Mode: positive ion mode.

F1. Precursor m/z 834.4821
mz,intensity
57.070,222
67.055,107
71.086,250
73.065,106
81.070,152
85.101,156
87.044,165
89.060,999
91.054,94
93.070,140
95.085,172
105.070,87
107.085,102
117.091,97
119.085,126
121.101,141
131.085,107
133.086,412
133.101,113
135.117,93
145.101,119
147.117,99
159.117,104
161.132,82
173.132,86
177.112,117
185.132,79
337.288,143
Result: By mass alone: 173.132 C13H17+, 161.132 C12H17+, 159.117 C12H15+, 147.117 C11H15+, 145.101 C11H13+, 135.117 C10H15+, 131.085 C10H11+, 121.101 C9H13+, 119.085 C9H11+, 117.091 C6H13O2+, 107.085 C8H11+, 105.070 C8H9+, 95.085 C7H11+, 93.070 C7H9+, 91.054 C7H7+, 89.060 C4H9O2+, 87.044 C4H7O2+, 85.101 C6H13+, 81.070 C6H9+, 73.065 C4H9O+, 71.086 C5H11+, 67.055 C5H7+, 57.070 C4H9+. It comes off at 7.1 min.

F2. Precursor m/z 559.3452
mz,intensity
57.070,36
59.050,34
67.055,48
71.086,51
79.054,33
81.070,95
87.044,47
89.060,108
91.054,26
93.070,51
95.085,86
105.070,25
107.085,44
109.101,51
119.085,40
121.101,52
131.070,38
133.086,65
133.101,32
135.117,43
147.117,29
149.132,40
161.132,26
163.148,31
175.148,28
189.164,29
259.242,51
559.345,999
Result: Formula candidates: C29H51O10+, score 0.40. By mass alone: 163.148 C12H19+, 161.132 C12H17+, 149.132 C11H17+, 147.117 C11H15+, 135.117 C10H15+, 131.070 C6H11O3+, 121.101 C9H13+, 119.085 C9H11+, 109.101 C8H13+, 107.085 C8H11+, 105.070 C8H9+, 95.085 C7H11+, 93.070 C7H9+, 91.054 C7H7+, 89.060 C4H9O2+, 87.044 C4H7O2+, 81.070 C6H9+, 79.054 C6H7+, 71.086 C5H11+, 67.055 C5H7+, 59.050 C3H7O+, 57.070 C4H9+. It comes off at 7.1 min.

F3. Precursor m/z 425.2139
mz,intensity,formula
57.034,42,C3H5O+
57.070,124,C4H9+
67.054,103,C5H7+
69.070,57,C5H9+
71.086,145,C5H11+
75.044,254,C3H7O2+
81.070,140,C6H9+
83.086,45,C6H11+
85.101,104,C6H13+
89.060,113,C4H9O2+
90.977,53,
93.070,72,C7H9+
95.086,168,C7H11+
98.984,619,
107.086,78,C8H11+
109.101,97,C8H13+
121.101,106,C9H13+
123.117,51,C9H15+
127.015,413,
133.086,51,
135.117,84,C10H15+
149.132,49,C11H17+
155.011,76,
281.135,86,C13H22NaO5+ loss of C7H12O3
305.247,78,
338.237,42,
365.193,281,C18H30NaO6+ loss of C2H4O2
425.214,999,precursor
Result: Best ion formula, uncertain: C20H34NaO8+. It comes off at 7.2 min.

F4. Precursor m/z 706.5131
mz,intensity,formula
55.055,71,C4H7+
57.070,274,C4H9+
59.050,164,C3H7O+
71.086,617,C5H11+
73.065,102,C4H9O+
85.101,378,C6H13+
87.044,529,C4H7O2+
89.060,999,
91.054,47,C7H7+
93.070,57,C7H9+
107.085,47,C8H11+
117.054,567,C5H9O3+
117.091,58,C6H13O2+
121.065,204,C8H9O+
131.070,142,C6H11O3+
133.086,544,
135.080,70,C9H11O+
147.080,156,C10H11O+
149.096,90,C10H13O+
161.081,51,C7H13O4+
163.112,55,C11H15O+
165.091,109,C10H13O2+
175.096,79,C8H15O4+
177.112,136,
247.205,294,C17H27O+
273.221,49,C19H29O+
291.231,330,C19H31O2+
447.346,69,
Result: Tentatively CCCCCCCCCc1ccc(OCCOCCOCCOCCOCCOCCOCCOCCOCCOCCOCC)cc1 or a related isomer (C37H68O11, [M+NH4]+). It comes off at 7.2 min.
Structure candidates for C37H68O11 [M+NH4]+, most likely first: CCCCCCCCCc1ccc(OCCOCCOCCOCCOCCOCCOCCOCCOCCOCCOCC)cc1: 0.23; CCCCCCCCCCCc1ccc(OCCOCCOCCOCCOCCOCCOCCOCCOCCOCCO)cc1 (in silico): 0.04; something else: 0.73

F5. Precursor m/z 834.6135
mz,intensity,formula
57.070,239,C4H9+
67.055,76,C5H7+
71.086,234,C5H11+
73.065,97,C4H9O+
79.054,68,C6H7+
81.070,134,C6H9+
85.101,143,C6H13+
87.044,168,C4H7O2+
89.060,999,C4H9O2+
91.054,74,C7H7+
93.070,117,C7H9+
95.085,134,C7H11+
105.070,79,C8H9+
107.086,96,C8H11+
109.101,66,C8H13+
117.091,87,C6H13O2+
119.085,102,C9H11+
121.101,107,C9H13+
131.085,100,C10H11+
133.086,449,
133.101,98,
135.117,68,C10H15+
145.101,104,C11H13+
147.117,93,C11H15+
159.117,89,C12H15+
173.133,73,C13H17+
177.112,128,C8H17O4+
337.288,129,C25H37+
Result: Tentatively CCCCCCCCCCCCCOCCOCCOCCOCCOCCOCCOCCOCCOCCOCCOCCOCCOCCOCCO or a related isomer (C41H84O15, [M+NH4]+). It comes off at 7.2 min.
Structure candidates for C41H84O15 [M+NH4]+, most likely first: CCCCCCCCCCCCCOCCOCCOCCOCCOCCOCCOCCOCCOCCOCCOCCOCCOCCOCCO: 0.68; something else: 0.32

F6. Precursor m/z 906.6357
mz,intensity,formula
57.070,26,
67.055,23,
71.086,26,
81.070,28,
87.044,61,C4H7O2+
89.060,318,C4H9O2+
95.086,29,
133.086,172,
177.112,40,C8H17O4+
255.232,999,C16H31O2+
256.235,67,
Result: Likely CCCCCCCCCCCCCC(=O)OCCOCCOCCOCCOCCOCCOCCOCCOCCOCCOCCOCCOCCOCCOCCO or a close isomer (C44H88O17, [M+NH4]+). It comes off at 7.2 min.
Structure candidates for C44H88O17 [M+NH4]+, most likely first: CCCCCCCCCCCCCC(=O)OCCOCCOCCOCCOCCOCCOCCOCCOCCOCCOCCOCCOCCOCCOCCO: 0.75; something else: 0.25

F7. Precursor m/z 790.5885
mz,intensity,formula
57.070,220,C4H9+
69.070,31,
71.086,234,C5H11+
73.065,97,C4H9O+
83.086,27,
85.101,159,C6H13+
87.044,134,C4H7O2+
89.060,999,C4H9O2+
97.101,37,
103.039,31,
107.070,22,
111.117,29,
117.091,91,C6H13O2+
131.070,57,C6H11O3+
133.086,454,
175.096,23,
177.112,127,C8H17O4+
227.201,59,C14H27O2+
228.204,31,
271.263,29,
447.347,33,
Result: Likely formula C39H80O14 ([M+NH4]+, ion C39H84NO14+). It comes off at 7.2 min.
Structure candidates for C39H80O14 [M+NH4]+, most likely first: CCCCCCCCCCCCCOCCOCCOCCOCCOCCOCCOCCOCCOCCOCCOCCOCCOCCO: 0.26; CC(C)CCCCCCCCCCOCCOCCOCCOCCOCCOCCOCCOCCOCCOCCOCCOCCOCCO: 0.05; something else: 0.69

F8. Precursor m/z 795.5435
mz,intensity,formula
57.070,150,C4H9+
59.050,54,C3H7O+
67.055,82,C5H7+
71.086,258,C5H11+
73.029,150,C3H5O2+
73.065,79,C4H9O+
81.070,71,C6H9+
85.101,168,C6H13+
87.044,471,C4H7O2+
89.060,999,C4H9O2+
90.063,57,
91.054,70,C7H7+
93.070,82,C7H9+
95.085,63,C7H11+
107.085,58,C8H11+
109.101,56,C8H13+
115.075,135,C6H11O2+
117.055,80,C5H9O3+
121.065,115,C8H9O+
131.070,98,C6H11O3+
131.085,52,C10H11+
133.086,514,
147.081,62,C10H11O+
177.112,154,C8H17O4+
247.205,101,C17H27O+
291.231,92,C19H31O2+
447.345,67,
795.546,670,precursor
Result: Best ion formula, uncertain: C39H80NaO14+. This ion alone may not settle the call. It comes off at 7.2 min.

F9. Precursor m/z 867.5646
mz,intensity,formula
57.070,104,C4H9+
67.054,115,C5H7+
71.086,203,C5H11+
73.029,137,C3H5O2+
73.065,116,C4H9O+
79.054,116,C6H7+
81.070,159,C6H9+
85.101,167,C6H13+
87.044,490,C4H7O2+
89.060,999,C4H9O2+
91.054,174,C7H7+
93.070,141,C7H9+
95.086,132,C7H11+
105.070,134,C8H9+
107.085,108,C8H11+
117.070,96,C9H9+
119.085,78,C9H11+
121.065,69,C8H9O+
121.101,73,C9H13+
131.085,84,C10H11+
133.086,497,
133.101,149,
145.101,85,C11H13+
159.117,65,C12H15+
177.112,176,C8H17O4+
291.231,63,C19H31O2+
447.347,94,C28H47O4+
867.564,422,precursor
Result: Tentatively CCCCCCCCCCCCCC(=O)OCCOCCOCCOCCOCCOCCOCCOCCOCCOCCOCCOCCOCCOCCO or a related isomer (C42H84O16, [M+Na]+). Likely class: Fatty Acyls. This ion alone may not settle the call. It comes off at 7.2 min.

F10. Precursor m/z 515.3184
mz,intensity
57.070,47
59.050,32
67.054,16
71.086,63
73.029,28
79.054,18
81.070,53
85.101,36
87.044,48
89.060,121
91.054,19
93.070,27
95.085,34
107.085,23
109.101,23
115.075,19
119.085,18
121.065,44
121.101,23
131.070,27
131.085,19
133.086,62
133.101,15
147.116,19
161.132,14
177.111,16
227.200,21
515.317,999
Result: Formula candidates: C27H47O9+, score 0.11. By mass alone: 161.132 C12H17+, 147.116 C11H15+, 131.085 C10H11+, 131.070 C6H11O3+, 121.101 C9H13+, 121.065 C8H9O+, 119.085 C9H11+, 115.075 C6H11O2+, 109.101 C8H13+, 107.085 C8H11+, 95.085 C7H11+, 93.070 C7H9+, 91.054 C7H7+, 89.060 C4H9O2+, 87.044 C4H7O2+, 85.101 C6H13+, 81.070 C6H9+, 79.054 C6H7+, 73.029 C3H5O2+, 71.086 C5H11+, 67.054 C5H7+, 59.050 C3H7O+, 57.070 C4H9+. It comes off at 7.2 min.

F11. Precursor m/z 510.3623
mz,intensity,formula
57.070,74,C4H9+
59.050,192,C3H7O+
67.055,34,
71.086,86,C5H11+
81.070,79,C6H9+
85.101,50,C6H13+
86.097,87,
87.044,31,
89.060,153,C4H9O2+
93.070,41,C7H9+
95.086,75,C7H11+
104.107,600,
109.101,49,C8H13+
115.075,41,C6H11O2+
117.055,97,C5H9O3+
117.091,32,
121.101,40,C9H13+
133.086,85,
135.117,32,
147.117,31,
149.132,28,
177.112,38,
184.073,87,
227.201,999,C14H27O2+
228.203,68,
255.232,49,C16H31O2+
331.263,33,
449.284,29,
Result: Best ion formula, uncertain: C25H52NO9+. It comes off at 7.2 min.

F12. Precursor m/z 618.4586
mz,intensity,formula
55.055,71,C4H7+
57.070,416,C4H9+
59.050,151,C3H7O+
71.086,844,C5H11+
73.065,109,C4H9O+
85.101,519,C6H13+
87.044,614,C4H7O2+
89.060,999,
93.070,62,C7H9+
117.055,519,C5H9O3+
117.091,54,C6H13O2+
121.065,334,C8H9O+
131.070,208,C6H11O3+
133.086,554,
135.080,86,C9H11O+
147.080,215,C10H11O+
149.096,116,C10H13O+
163.112,71,C11H15O+
165.091,174,C10H13O2+
175.096,110,C8H15O4+
177.112,132,
191.107,49,C12H15O2+
209.117,64,C12H17O3+
247.205,447,C17H27O+
273.221,60,C19H29O+
291.231,456,C19H31O2+
335.257,84,C21H35O3+
447.347,78,
Result: Best ion formula, uncertain: C33H64NO9+. It comes off at 7.2 min.

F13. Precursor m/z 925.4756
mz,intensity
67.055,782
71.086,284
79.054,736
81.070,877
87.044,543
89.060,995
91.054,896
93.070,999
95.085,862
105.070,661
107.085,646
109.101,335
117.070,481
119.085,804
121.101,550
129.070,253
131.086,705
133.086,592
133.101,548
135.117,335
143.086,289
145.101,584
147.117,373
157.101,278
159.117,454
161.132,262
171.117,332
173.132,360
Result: By mass alone: 173.132 C13H17+, 171.117 C13H15+, 161.132 C12H17+, 159.117 C12H15+, 157.101 C12H13+, 147.117 C11H15+, 145.101 C11H13+, 143.086 C11H11+, 135.117 C10H15+, 131.086 C10H11+, 129.070 C10H9+, 121.101 C9H13+, 119.085 C9H11+, 117.070 C9H9+, 109.101 C8H13+, 107.085 C8H11+, 105.070 C8H9+, 95.085 C7H11+, 93.070 C7H9+, 91.054 C7H7+, 89.060 C4H9O2+, 87.044 C4H7O2+, 81.070 C6H9+, 79.054 C6H7+, 71.086 C5H11+, 67.055 C5H7+. It comes off at 7.2 min.

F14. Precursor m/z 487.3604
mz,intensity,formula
57.070,36,C4H9+
67.055,45,C5H7+
69.070,27,C5H9+
71.086,36,C5H11+
81.070,116,C6H9+
83.086,24,C6H11+
89.060,41,
93.070,28,C7H9+
95.086,123,C7H11+
107.086,33,C8H11+
109.101,85,C8H13+
121.101,54,C9H13+
123.117,52,C9H15+
133.101,24,
135.117,60,C10H15+
137.132,24,C10H17+
149.133,37,C11H17+
161.132,27,C12H17+
162.091,54,
163.148,23,C12H19+
177.164,34,C13H21+
191.179,34,C14H23+
208.097,66,
273.257,63,
289.252,44,
291.268,61,
351.290,32,C22H39O3+ loss of C3H13NaO4
487.361,999,precursor
Result: Likely formula C25H52O7 ([M+Na]+, ion C25H52NaO7+). This ion alone may not settle the call. It comes off at 7.2 min.

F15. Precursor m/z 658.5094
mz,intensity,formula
57.070,253,C4H9+
69.070,33,
71.086,247,C5H11+
73.065,86,C4H9O+
83.086,27,
85.101,179,C6H13+
87.044,89,C4H7O2+
89.060,999,C4H9O2+
97.101,39,
99.117,20,
107.070,21,
111.117,26,
117.091,70,C6H13O2+
131.070,26,
133.086,451,
177.112,128,C8H17O4+
221.138,20,
271.263,33,
447.347,29,
Result: Tentatively C13-Alcohol-10-ethoxylate, CCCCCCCCCCCCCOCCOCCOCCOCCOCCOCCOCCOCCOCCOCCO or a related isomer (C33H68O11, [M+NH4]+). It comes off at 7.2 min.
Structure candidates for C33H68O11 [M+NH4]+, most likely first: C13-Alcohol-10-ethoxylate, CCCCCCCCCCCCCOCCOCCOCCOCCOCCOCCOCCOCCOCCOCCO: 0.38; CC(C)CCCCCCCCCCOCCOCCOCCOCCOCCOCCOCCOCCOCCOCCO: 0.04; something else: 0.58

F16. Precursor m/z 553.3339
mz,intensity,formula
57.070,176,C4H9+
59.050,344,C3H7O+
67.055,120,C5H7+
71.049,104,C4H7O+
71.086,203,C5H11+
79.054,76,C6H7+
81.070,175,C6H9+
85.101,131,C6H13+
87.044,161,C4H7O2+
89.060,615,C4H9O2+
91.054,77,C7H7+
93.070,103,C7H9+
95.085,183,C7H11+
107.085,152,C8H11+
109.101,151,C8H13+
117.091,109,C6H13O2+
119.085,76,C9H11+
121.101,107,C9H13+
133.086,268,
135.117,126,C10H15+
161.132,82,C12H17+
177.112,84,C8H17O4+
227.201,437,C14H27O2+
255.231,109,C16H31O2+
373.272,133,C22H38NaO3+ loss of C6H12O6
433.293,332,
493.315,389,
553.335,999,precursor
Result: Likely formula C28H50O9 ([M+Na]+, ion C28H50NaO9+). It comes off at 7.2 min.

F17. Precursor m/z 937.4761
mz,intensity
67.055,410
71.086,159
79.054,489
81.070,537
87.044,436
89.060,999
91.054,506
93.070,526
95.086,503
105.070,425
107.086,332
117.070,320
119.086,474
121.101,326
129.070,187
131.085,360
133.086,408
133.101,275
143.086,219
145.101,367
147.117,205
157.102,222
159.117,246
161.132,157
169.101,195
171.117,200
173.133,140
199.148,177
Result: By mass alone: 173.133 C13H17+, 171.117 C13H15+, 169.101 C13H13+, 161.132 C12H17+, 159.117 C12H15+, 157.102 C12H13+, 147.117 C11H15+, 145.101 C11H13+, 143.086 C11H11+, 131.085 C10H11+, 129.070 C10H9+, 121.101 C9H13+, 119.086 C9H11+, 117.070 C9H9+, 107.086 C8H11+, 105.070 C8H9+, 95.086 C7H11+, 93.070 C7H9+, 91.054 C7H7+, 89.060 C4H9O2+, 87.044 C4H7O2+, 81.070 C6H9+, 79.054 C6H7+, 71.086 C5H11+, 67.055 C5H7+. It comes off at 7.2 min.

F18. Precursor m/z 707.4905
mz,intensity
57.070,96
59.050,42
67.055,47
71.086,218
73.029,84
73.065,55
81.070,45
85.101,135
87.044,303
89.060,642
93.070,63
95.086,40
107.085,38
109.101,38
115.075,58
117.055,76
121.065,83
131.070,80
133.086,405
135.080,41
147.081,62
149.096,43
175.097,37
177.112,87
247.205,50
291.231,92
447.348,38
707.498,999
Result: Formula candidates: C37H71O12+, score 0.24. By mass alone: 149.096 C10H13O+, 135.080 C9H11O+, 131.070 C6H11O3+, 121.065 C8H9O+, 117.055 C5H9O3+, 115.075 C6H11O2+, 109.101 C8H13+, 107.085 C8H11+, 95.086 C7H11+, 93.070 C7H9+, 89.060 C4H9O2+, 87.044 C4H7O2+, 85.101 C6H13+, 81.070 C6H9+, 73.065 C4H9O+, 73.029 C3H5O2+, 71.086 C5H11+, 67.055 C5H7+, 59.050 C3H7O+, 57.070 C4H9+. It comes off at 7.2 min.

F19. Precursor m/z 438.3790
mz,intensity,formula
57.070,327,C4H9+
67.055,78,C5H7+
69.070,64,C5H9+
71.086,284,C5H11+
81.070,170,C6H9+
83.086,86,C6H11+
85.101,220,C6H13+
89.060,999,
95.085,193,C7H11+
97.101,112,C7H13+
98.984,170,
109.101,92,C8H13+
121.101,72,C9H13+
123.117,80,C9H15+
133.086,632,
151.097,64,C6H15O4+
155.010,983,
163.148,55,C12H19+
177.112,116,
195.123,44,C8H19O5+
227.201,146,C14H27O2+
239.149,543,C10H23O6+ loss of C13H29N
267.268,63,
319.193,63,
337.205,65,
379.246,94,
421.270,62,
421.354,69,C23H49O6+ loss of NH3
Result: Likely formula C23H48O6 ([M+NH4]+, ion C23H52NO6+). A better scan would help confirm this. It comes off at 7.2 min.
Structure candidates for C23H48O6 [M+NH4]+, most likely first: 2-[2-[2-[2-(2-tridecoxyethoxy)ethoxy]ethoxy]ethoxy]ethanol, CCCCCCCCCCCCCOCCOCCOCCOCCOCCO: 0.30; something else: 0.70

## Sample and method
Organism: Homo sapiens
MS platform: Q Exactive
Study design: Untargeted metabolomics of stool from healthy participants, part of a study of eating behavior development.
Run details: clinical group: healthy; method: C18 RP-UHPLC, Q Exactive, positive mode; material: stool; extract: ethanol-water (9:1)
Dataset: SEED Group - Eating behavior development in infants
